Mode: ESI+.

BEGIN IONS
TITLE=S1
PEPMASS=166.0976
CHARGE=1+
59.0608 3
67.0296 2
83.0605 27 C4H7N2+
84.0446 5 C4H6NO+
84.0558 2
84.9458 7
102.9560 8
107.0602 4
116.9717 4
123.0915 3
124.0869 100 C6H10N3+
125.0711 10 C6H9N2O+
125.0821 53
125.1073 2
125.9722 13
126.0663 2
148.0868 22 C8H10N3+
149.0820 8
166.0971 59 C8H12N3O+ (precursor)
END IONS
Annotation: Ion C8H12N3O+, likely [M+H]+ of C8H11N3O; structure open. Estimated probability 0.87. It comes off at 789 s.
Possible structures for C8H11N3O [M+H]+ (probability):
N-(2,5-dimethylpyrimidin-4-yl)acetamide, CC(=O)Nc1nc(C)ncc1C (in silico): 9%
CC(=O)Nc1cnc(C)nc1C (in silico): 4%
CC(=O)Nc1nc(C)cnc1C (in silico): 4%
none of these: 83%

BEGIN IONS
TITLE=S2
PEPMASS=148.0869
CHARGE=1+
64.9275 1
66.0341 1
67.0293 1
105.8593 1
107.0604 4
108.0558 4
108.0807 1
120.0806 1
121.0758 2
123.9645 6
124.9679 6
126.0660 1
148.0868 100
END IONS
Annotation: Composition C8H10N3+; not identified further. It comes off at 794 s.

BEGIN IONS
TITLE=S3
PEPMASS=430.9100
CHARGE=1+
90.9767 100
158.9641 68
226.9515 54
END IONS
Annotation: Reads as inorganic or metal-containing ion. Estimated probability 0.80. It comes off at 795 s.

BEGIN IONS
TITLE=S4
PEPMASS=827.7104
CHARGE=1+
55.0547 15 C4H7+
57.0704 86 C4H9+
67.0546 38 C5H7+
69.0702 55 C5H9+
71.0858 74 C5H11+
81.0700 73 C6H9+
83.0856 43 C6H11+
85.1013 50 C6H13+
93.0700 12 C7H9+
95.0855 100 C7H11+
97.1011 34 C7H13+
109.1013 52 C8H13+
111.1167 16 C8H15+
121.1008 17 C9H13+
123.1167 20 C9H15+
135.1171 12 C10H15+
137.1320 9 C10H17+
211.2056 7 C14H27O+
265.2532 7 C18H33O+
521.4592 7
523.4730 17 C33H63O4+
543.4370 9 C33H60NaO4+
545.4551 20
549.4870 14
571.4684 19 C35H64NaO4+
577.5209 9 C37H69O4+
599.5021 7 C37H68NaO4+
827.7101 49 C51H96NaO6+ (precursor)
END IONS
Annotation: Ion C51H96NaO6+, likely [M+Na]+ of C51H96O6; structure open. Likely class: Glycerolipids. Estimated probability 0.87. It comes off at 795 s.

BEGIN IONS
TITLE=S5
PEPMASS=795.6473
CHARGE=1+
55.0547 21 C4H7+
56.9177 4
57.0703 78 C4H9+
62.9664 4
67.0221 4
67.0546 40 C5H7+
69.0701 42 C5H9+
71.0858 82 C5H11+
81.0700 82 C6H9+
83.0857 45 C6H11+
85.1013 60 C6H13+
95.0855 100 C7H11+
97.1012 29 C7H13+
109.1011 55 C8H13+
111.1166 9 C8H15+
121.1015 21 C9H13+
123.1166 20 C9H15+
128.8353 5
137.1320 7 C10H17+
155.1430 19 C10H19O+
245.2762 5
495.4418 64 C31H59O4+
523.4720 41
551.5010 17
579.5324 9
795.6461 12 C49H88NaO6+ (precursor)
END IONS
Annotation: Ion formula probably C49H88NaO6+. It comes off at 798 s.

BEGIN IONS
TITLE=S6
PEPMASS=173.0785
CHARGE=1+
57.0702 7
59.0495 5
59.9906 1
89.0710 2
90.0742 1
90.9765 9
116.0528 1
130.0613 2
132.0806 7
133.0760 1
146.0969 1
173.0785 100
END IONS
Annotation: Ion formula probably C6H14NaO4+. It comes off at 799 s.

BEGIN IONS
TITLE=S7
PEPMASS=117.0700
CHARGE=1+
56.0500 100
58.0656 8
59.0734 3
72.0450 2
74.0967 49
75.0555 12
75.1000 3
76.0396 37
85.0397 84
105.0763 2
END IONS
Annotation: Unknown. It comes off at 800 s.

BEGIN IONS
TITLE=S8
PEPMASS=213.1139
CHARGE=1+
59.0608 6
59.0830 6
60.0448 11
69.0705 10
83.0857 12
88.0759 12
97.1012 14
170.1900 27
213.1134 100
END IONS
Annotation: By mass alone: 97.1012 C7H13+, 83.0857 C6H11+, 69.0705 C5H9+, 59.0608 C2H7N2+. It comes off at 801 s.

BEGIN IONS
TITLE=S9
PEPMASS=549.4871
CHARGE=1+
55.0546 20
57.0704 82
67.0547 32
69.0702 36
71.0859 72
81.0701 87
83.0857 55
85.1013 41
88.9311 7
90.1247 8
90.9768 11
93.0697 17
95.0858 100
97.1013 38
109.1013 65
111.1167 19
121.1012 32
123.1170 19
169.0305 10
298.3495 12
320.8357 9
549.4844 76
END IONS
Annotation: Candidate ion formulas, none certain: C35H65O4+, score 0.88. Assuming C35H65O4+: fragments: 123.1170 C9H15+, 121.1012 C9H13+, 111.1167 C8H15+, 109.1013 C8H13+, 97.1013 C7H13+, 95.0858 C7H11+, 93.0697 C7H9+, 85.1013 C6H13+, 83.0857 C6H11+, 81.0701 C6H9+, 71.0859 C5H11+, 69.0702 C5H9+, 67.0547 C5H7+, 57.0704 C4H9+, 55.0546 C4H7+. It comes off at 802 s.

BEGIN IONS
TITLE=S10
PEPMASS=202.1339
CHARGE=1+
120.0566 6 C6H6N3+
121.0759 7 C7H9N2+
123.0791 6 C6H9N3+•
161.0817 18
161.1077 10 C10H13N2+
162.1025 7 C9H12N3+
174.1017 7 C10H12N3+
186.1033 11 C11H12N3+
198.1869 5
202.1341 100 C12H16N3+ (precursor)
END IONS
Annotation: Composition C12H16N3+; not identified further. A better scan would help confirm this. Estimated probability 0.94. It comes off at 804 s.

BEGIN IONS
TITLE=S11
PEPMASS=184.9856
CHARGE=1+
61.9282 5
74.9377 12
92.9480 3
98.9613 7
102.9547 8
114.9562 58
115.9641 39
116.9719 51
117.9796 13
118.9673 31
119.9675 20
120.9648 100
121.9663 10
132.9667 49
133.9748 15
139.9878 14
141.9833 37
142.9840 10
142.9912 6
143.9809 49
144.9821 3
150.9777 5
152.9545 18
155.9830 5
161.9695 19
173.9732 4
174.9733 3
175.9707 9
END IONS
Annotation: Reads as inorganic or metal-containing ion. Estimated probability 0.80. It comes off at 813 s.

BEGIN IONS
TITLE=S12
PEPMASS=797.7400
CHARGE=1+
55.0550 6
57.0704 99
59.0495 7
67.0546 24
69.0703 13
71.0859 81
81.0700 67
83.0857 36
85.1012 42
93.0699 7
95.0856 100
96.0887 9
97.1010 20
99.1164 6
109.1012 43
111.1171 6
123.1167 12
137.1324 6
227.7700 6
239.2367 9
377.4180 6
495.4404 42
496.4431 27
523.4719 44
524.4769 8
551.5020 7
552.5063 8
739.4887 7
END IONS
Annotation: By mass alone: 137.1324 C10H17+, 123.1167 C9H15+, 111.1171 C8H15+, 109.1012 C8H13+, 99.1164 C7H15+, 97.1010 C7H13+, 95.0856 C7H11+, 93.0699 C7H9+, 85.1012 C6H13+, 83.0857 C6H11+, 81.0700 C6H9+, 71.0859 C5H11+, 69.0703 C5H9+, 67.0546 C5H7+, 59.0495 C3H7O+, 57.0704 C4H9+, 55.0550 C4H7+. It comes off at 814 s.

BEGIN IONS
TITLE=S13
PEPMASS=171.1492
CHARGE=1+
55.0548 4 C4H7+
57.0703 8 C4H9+
59.0609 2
72.0447 53 C3H6NO+
83.0857 12 C6H11+
89.0710 85 C3H9N2O+
116.9719 4
130.0614 7
130.1591 35
171.1493 100 C9H19N2O+ (precursor)
END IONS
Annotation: Tentatively 3-Cyclohexyl-1,1-dimethylurea, CN(C)C(=O)NC1CCCCC1 or a related isomer (C9H18N2O, [M+H]+). Estimated probability 0.50. It comes off at 814 s.
Possible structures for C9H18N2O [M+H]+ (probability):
3-Cyclohexyl-1,1-dimethylurea, CN(C)C(=O)NC1CCCCC1: 27%
none of these: 73%

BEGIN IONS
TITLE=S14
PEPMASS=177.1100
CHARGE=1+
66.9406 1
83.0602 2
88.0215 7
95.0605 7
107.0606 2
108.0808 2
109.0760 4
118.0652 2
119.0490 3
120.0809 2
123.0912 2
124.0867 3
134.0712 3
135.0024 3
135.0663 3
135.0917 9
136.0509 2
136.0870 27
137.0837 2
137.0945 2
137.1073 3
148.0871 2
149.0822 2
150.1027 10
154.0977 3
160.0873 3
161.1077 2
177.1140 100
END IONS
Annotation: By mass alone: 124.0867 C6H10N3+, 123.0912 C7H11N2+, 109.0760 C6H9N2+, 108.0808 C7H10N+, 95.0605 C5H7N2+, 83.0602 C4H7N2+. It comes off at 815 s.

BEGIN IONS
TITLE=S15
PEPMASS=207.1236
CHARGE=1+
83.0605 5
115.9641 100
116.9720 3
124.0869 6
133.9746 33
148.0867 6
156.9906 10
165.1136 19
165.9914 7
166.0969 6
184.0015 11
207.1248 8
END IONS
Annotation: Composition C10H15N4O+; not identified further. A better scan would help confirm this. Some main peaks are unassigned, so the spectrum may be mixed. It comes off at 818 s.

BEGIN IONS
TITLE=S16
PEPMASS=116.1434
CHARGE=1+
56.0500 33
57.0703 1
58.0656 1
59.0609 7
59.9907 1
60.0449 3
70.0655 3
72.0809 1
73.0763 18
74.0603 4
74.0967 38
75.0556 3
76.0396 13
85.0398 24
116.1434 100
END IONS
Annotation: Ion C7H18N+, likely [M+H]+ of C7H17N; structure open. It comes off at 819 s.

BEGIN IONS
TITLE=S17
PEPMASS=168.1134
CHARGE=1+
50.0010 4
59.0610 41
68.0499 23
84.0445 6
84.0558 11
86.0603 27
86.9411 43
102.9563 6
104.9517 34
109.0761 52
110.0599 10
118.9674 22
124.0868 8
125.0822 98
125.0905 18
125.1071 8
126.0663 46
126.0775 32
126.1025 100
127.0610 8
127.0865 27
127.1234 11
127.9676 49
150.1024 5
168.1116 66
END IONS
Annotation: Precursor loses C2H2O to 126.1025, C3H6 to 126.0663. By mass alone: 150.1024 C8H12N3+, 127.0865 C6H11N2O+, 126.1025 C6H12N3+, 126.0663 C5H8N3O+, 125.1071 C7H13N2+, 125.0822 C5H9N4+, 124.0868 C6H10N3+, 110.0599 C6H8NO+, 109.0761 C6H9N2+, 86.0603 C4H8NO+, 84.0445 C4H6NO+, 68.0499 C4H6N+, 59.0610 C2H7N2+. It comes off at 819 s.

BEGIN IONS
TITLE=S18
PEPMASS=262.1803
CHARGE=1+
55.9012 5
58.0656 28 C3H8N+
174.1193 7
262.1797 100 C16H24NO2+ (precursor)
END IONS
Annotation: Ion formula probably C16H24NO2+. Estimated probability 0.86. It comes off at 821 s.
Possible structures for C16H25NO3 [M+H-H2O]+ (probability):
Axomadol, COc1cccc(C2(O)CC(O)CCC2CN(C)C)c1: 30%
none of these: 70%

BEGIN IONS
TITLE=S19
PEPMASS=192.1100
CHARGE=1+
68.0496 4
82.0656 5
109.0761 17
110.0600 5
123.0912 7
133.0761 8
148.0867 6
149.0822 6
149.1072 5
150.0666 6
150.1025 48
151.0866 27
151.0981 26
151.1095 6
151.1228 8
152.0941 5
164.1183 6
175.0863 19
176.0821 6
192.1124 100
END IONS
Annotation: By mass alone: 150.1025 C8H12N3+, 149.0822 C7H9N4+, 148.0867 C8H10N3+, 123.0912 C7H11N2+, 110.0600 C6H8NO+, 109.0761 C6H9N2+, 82.0656 C5H8N+, 68.0496 C4H6N+. It comes off at 821 s.

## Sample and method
Instrument: Q Exactive
Study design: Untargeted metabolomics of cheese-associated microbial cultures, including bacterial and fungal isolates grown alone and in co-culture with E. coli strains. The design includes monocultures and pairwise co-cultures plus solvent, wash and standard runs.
Run type: blank
Method: C18 RP-UHPLC positive, Q Exactive
Title: cheese cultures - Jan 2018
